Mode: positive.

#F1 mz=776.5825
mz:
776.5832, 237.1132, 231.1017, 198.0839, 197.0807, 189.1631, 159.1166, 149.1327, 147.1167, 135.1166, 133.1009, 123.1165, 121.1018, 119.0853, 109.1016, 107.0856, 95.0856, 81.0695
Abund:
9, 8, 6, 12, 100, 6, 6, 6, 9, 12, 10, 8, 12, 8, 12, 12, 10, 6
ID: Low-mass fragments fit 159.1166 C12H15+, 149.1327 C11H17+, 147.1167 C11H15+, 135.1166 C10H15+, 133.1009 C10H13+, 123.1165 C9H15+, 121.1018 C9H13+, 119.0853 C9H11+, 109.1016 C8H13+, 107.0856 C8H11+, 95.0856 C7H11+, 81.0695 C6H9+. Formula: undetermined. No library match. Elutes at 20.6 min.

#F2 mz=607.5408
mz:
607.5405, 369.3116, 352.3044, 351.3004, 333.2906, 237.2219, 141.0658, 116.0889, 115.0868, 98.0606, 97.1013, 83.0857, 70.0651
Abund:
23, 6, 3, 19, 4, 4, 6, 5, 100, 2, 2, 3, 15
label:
C37H71N2O4+ (precursor), C21H41N2O3+, -, C21H39N2O2+, -, -, C6H9N2O2+, -, C5H11N2O+, -, -, -, C4H8N+
ID: Tentative composition C37H71N2O4+. This ion alone may not settle the call. Elutes at 22.3 min.

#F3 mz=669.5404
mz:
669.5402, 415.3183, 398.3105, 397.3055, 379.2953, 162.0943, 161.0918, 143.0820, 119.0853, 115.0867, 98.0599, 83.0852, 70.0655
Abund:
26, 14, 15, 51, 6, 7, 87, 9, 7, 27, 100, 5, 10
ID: Candidate ion formulas, none certain: C38H73N2O7+ 0.65. Assuming C38H73N2O7+: fragments: 415.3183 C22H43N2O5+, 397.3055 C22H41N2O4+, 379.2953 C22H39N2O3+, 161.0918 C6H13N2O3+, 143.0820 C6H11N2O2+, 119.0853 C9H11+, 115.0867 C5H11N2O+, 98.0599 C5H8NO+, 83.0852 C6H11+, 70.0655 C4H8N+. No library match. Elutes at 19.5 min.

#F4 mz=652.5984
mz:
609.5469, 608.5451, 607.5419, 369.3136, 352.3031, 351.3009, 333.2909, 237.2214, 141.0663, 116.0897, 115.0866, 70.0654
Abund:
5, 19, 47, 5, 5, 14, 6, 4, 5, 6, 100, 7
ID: Mass differences fit C2H7N to 607.5419. Low-mass fragments fit 115.0866 C5H11N2O+, 70.0654 C4H8N+. Candidate ion formulas, none certain: C39H78N3O4+ 0.11. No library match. Elutes at 22.3 min.

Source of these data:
Species: Burkholderia
Acquired on: impact
Preparation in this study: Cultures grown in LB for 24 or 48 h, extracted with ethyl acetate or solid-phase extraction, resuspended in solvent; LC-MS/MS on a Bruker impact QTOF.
Medium: LB
Extract: ethyl acetate
Time: 48 h
Project: Burkholderia trimethoprim LB
MassIVE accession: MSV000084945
